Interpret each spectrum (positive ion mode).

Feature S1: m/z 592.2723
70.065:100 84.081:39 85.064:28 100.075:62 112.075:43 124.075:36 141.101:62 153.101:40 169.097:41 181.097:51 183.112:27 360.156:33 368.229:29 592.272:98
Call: Fragments with one fitting formula: 169.097 C8H13N2O2+, 112.075 C6H10NO+, 100.075 C5H10NO+, 84.081 C5H10N+, 70.065 C4H8N+. No confident formula. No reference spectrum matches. RT 209 s.

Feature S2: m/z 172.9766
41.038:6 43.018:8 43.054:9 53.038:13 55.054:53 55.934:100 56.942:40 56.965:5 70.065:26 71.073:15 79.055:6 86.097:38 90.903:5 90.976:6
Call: Reads as inorganic or metal-containing ion. A better scan would help confirm this. Estimated probability 0.78. RT 203 s.

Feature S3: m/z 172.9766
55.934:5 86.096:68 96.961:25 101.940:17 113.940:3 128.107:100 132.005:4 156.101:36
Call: Reads as inorganic or metal-containing ion. A better scan would help confirm this. Estimated probability 0.78. RT 199 s.

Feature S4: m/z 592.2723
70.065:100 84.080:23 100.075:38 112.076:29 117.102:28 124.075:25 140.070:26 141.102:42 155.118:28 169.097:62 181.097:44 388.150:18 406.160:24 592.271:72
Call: Fragments with one fitting formula: 155.118 C8H15N2O+, 141.102 C7H13N2O+, 140.070 C7H10NO2+, 124.075 C7H10NO+, 117.102 C5H13N2O+, 100.075 C5H10NO+, 84.080 C5H10N+, 70.065 C4H8N+. No confident formula. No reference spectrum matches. RT 206 s.

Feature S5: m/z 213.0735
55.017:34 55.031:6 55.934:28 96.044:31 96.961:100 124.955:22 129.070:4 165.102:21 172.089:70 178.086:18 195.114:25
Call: Fragments with one fitting formula: 96.044 C5H6NO+, 55.017 C3H3O+. No confident formula. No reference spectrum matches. RT 204 s.

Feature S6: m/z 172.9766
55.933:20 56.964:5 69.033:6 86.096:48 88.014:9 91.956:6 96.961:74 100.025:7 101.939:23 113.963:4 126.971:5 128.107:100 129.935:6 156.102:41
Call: Reads as inorganic or metal-containing ion. A better scan would help confirm this. Estimated probability 0.78. RT 203 s.

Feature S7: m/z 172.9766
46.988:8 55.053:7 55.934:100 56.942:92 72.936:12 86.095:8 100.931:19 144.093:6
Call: Reads as inorganic or metal-containing ion. Estimated probability 0.80. RT 208 s.

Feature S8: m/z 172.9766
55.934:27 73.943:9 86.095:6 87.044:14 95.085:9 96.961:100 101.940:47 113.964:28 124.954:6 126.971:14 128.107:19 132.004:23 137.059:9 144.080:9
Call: Reads as inorganic or metal-containing ion. Estimated probability 0.80. RT 207 s.

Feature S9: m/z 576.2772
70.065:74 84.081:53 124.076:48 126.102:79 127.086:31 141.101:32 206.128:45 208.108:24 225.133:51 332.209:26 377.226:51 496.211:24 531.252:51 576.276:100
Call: Fragments with one fitting formula: 127.086 C6H11N2O+, 126.102 C6H12N3+, 124.076 C7H10NO+, 84.081 C5H10N+, 70.065 C4H8N+. No confident formula. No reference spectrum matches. RT 211 s.

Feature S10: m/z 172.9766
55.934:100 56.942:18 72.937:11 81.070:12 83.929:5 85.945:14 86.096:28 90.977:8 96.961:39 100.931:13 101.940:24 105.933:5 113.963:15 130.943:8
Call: Reads as inorganic or metal-containing ion. Estimated probability 0.80. RT 208 s.

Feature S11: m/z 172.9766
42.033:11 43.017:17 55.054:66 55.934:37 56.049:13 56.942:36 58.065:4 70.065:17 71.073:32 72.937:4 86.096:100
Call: Reads as inorganic or metal-containing ion. A better scan would help confirm this. Estimated probability 0.78. RT 200 s.

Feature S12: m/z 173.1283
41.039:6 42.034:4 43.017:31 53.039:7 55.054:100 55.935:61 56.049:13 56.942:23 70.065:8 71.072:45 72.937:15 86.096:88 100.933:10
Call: Likely formula C8H16N2O2 ([M+H]+, ion C8H17N2O2+). Estimated probability 0.73. RT 200 s.
Peak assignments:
- 41.039 = C3H5+
- 43.017 = C2H3O+
- 53.039 = C4H5+
- 55.054 = C4H7+
- 56.049 = C3H6N+
- 70.065 = C4H8N+
- 86.096 = C5H12N+ (C3H5NO2 lost)

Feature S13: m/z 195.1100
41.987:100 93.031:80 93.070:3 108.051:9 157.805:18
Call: Ion formula C8H16N2NaO2+; adduct and structure open. Another ion of the same compound would help confirm this. Much of the strong signal is not assigned to this ion. RT 198 s.

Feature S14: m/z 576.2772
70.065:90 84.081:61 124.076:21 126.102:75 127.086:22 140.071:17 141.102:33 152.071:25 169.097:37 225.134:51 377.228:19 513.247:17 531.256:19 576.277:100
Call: Precursor loses CH3NO to 531.256. Fragments with one fitting formula: 169.097 C8H13N2O2+, 141.102 C7H13N2O+, 140.071 C7H10NO2+, 126.102 C6H12N3+, 124.076 C7H10NO+, 84.081 C5H10N+, 70.065 C4H8N+. No confident formula. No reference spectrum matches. RT 205 s.

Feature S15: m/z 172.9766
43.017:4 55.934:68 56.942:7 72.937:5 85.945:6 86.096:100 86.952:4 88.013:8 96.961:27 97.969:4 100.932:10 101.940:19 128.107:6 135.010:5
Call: Reads as inorganic or metal-containing ion. Estimated probability 0.80. RT 203 s.

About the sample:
Organism or sample type: Aspergillus section Flavi
MS platform: Agilent Quadrupole Time-of-Flight LC/MS
Preparation in this study: Three-point inoculation on CYA, 7 days at 25 C in the dark; plugs extracted with isopropanol:ethyl acetate (1:3) with 1% formic acid, sonicated, dried, redissolved in methanol; Agilent QTOF LC-MS/MS, positive ESI.
Medium: Czapek yeast agar (CYA)
Time: 7 days
Extract: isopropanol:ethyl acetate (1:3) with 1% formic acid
Material: agar culture plugs
Project: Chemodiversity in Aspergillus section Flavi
